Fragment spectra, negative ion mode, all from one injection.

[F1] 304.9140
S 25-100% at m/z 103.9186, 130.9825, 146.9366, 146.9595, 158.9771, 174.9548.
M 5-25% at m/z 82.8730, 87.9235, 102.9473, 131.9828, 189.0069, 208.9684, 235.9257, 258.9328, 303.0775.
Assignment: Likely inorganic or metal-containing ion. Confidence 0.80. Observed at 21.1 min. CE 30.

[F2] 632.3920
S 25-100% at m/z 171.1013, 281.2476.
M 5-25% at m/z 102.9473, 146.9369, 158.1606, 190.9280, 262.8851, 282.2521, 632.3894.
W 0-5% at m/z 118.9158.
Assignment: Tentative formulas, best first: C34H54N3O8- (score 0.11, explains 46%). Observed at 18.3 min. CE 30.

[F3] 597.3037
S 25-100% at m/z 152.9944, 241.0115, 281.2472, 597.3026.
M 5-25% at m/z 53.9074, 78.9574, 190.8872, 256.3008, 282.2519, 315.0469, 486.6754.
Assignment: Unassigned. Observed at 12.6 min. CE 30.

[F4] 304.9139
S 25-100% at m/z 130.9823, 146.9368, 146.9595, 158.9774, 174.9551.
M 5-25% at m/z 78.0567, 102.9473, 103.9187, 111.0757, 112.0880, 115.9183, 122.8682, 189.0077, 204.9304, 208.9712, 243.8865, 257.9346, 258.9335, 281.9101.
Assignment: Likely inorganic or metal-containing ion. Confidence 0.80. Observed at 13.5 min. CE 30.

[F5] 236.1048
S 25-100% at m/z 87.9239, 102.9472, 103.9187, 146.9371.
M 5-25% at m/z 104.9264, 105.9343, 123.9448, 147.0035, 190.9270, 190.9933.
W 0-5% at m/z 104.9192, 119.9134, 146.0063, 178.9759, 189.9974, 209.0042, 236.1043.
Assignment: Likely inorganic or metal-containing ion. Confidence 0.80. The spectrum may be mixed. Observed at 3.5 min. CE 30.

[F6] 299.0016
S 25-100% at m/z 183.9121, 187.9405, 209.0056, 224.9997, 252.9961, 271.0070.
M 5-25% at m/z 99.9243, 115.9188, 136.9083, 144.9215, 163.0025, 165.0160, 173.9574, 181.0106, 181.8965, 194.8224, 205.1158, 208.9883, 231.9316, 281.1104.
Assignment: Losses from the precursor: CO to 271.0070, CH2O2 to 252.9961. Observed at 22.8 min. CE 30.

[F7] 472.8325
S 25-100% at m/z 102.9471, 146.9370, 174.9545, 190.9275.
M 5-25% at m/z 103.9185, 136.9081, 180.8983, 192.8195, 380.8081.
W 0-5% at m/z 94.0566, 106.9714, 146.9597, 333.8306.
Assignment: Likely inorganic or metal-containing ion. Confidence 0.80. Observed at 3.8 min. CE 30.

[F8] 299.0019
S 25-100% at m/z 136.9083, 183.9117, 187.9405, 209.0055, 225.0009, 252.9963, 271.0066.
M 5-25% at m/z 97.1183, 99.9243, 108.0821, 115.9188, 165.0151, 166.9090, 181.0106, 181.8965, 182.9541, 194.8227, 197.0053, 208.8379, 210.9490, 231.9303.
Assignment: Losses from the precursor: CO to 271.0066, CH2O2 to 252.9963. Observed at 18.9 min. CE 30.

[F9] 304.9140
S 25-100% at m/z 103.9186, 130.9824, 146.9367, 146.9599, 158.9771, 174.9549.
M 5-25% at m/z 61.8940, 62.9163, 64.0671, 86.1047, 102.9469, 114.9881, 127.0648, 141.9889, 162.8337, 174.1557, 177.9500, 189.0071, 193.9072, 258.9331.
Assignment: Likely inorganic or metal-containing ion. Confidence 0.80. Observed at 6.4 min. CE 30.

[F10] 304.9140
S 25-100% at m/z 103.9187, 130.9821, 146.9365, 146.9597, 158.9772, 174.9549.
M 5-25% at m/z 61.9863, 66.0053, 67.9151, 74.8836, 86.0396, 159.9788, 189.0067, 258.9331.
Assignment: Likely inorganic or metal-containing ion. Confidence 0.80. Observed at 16.7 min. CE 30.

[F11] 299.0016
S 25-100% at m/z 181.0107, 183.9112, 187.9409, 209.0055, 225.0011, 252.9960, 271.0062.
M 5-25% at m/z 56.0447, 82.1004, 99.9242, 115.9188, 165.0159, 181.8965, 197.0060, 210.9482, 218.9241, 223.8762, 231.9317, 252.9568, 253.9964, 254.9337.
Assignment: Losses from the precursor: CH2O2 to 252.9960, C2H2O3 to 225.0011. Observed at 13.6 min. CE 30.

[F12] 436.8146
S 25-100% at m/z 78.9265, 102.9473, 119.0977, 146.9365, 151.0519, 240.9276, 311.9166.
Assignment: Likely inorganic or metal-containing ion. Confidence 0.65. Observed at 16.2 min. CE 30.

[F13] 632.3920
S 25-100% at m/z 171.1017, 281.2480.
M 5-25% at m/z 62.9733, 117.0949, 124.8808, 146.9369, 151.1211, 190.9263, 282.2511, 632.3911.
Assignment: Tentative formulas, best first: C34H54N3O8- (score 0.09, explains 40%). Observed at 17.7 min. CE 30.

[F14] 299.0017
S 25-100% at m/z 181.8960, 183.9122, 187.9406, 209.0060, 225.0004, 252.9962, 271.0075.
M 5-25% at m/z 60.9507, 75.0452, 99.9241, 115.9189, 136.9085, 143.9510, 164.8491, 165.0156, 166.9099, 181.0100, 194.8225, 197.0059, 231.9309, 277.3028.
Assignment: Losses from the precursor: CO to 271.0075, CH2O2 to 252.9962. Observed at 21.4 min. CE 30.

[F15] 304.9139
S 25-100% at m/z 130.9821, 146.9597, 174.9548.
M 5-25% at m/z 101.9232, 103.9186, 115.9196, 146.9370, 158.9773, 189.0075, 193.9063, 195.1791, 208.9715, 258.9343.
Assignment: Likely inorganic or metal-containing ion. Confidence 0.80. Observed at 14.8 min. CE 30.

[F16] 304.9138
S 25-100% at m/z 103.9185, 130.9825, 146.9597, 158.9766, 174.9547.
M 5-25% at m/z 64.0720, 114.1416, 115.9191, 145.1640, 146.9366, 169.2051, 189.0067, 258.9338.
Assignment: Likely inorganic or metal-containing ion. Confidence 0.80. Observed at 18.9 min. CE 30.

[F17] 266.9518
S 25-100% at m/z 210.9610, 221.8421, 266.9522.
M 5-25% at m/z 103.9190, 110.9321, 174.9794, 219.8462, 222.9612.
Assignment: Likely inorganic or metal-containing ion. Confidence 0.80. Observed at 9.7 min. CE 30.

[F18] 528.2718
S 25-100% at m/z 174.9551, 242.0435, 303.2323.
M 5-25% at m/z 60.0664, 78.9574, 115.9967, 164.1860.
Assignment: Ion formula probably C26H43NO8P-. A better scan would help confirm this. Observed at 12.0 min. CE 30.

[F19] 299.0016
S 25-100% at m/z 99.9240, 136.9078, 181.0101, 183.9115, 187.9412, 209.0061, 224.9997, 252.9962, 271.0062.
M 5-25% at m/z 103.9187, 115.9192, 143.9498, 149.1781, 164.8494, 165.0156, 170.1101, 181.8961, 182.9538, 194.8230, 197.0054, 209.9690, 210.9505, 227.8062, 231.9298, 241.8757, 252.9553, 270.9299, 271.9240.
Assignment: Losses from the precursor: CO to 271.0062, CH2O2 to 252.9962. Observed at 4.0 min. CE 30.

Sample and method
Organism listed for the study: Reticulitermes speratus
Mass spectrometer: Q Exactive
Run details: tissue: Worker midgut content; organism: Reticulitermes speratus; isolate: WMC_MT548
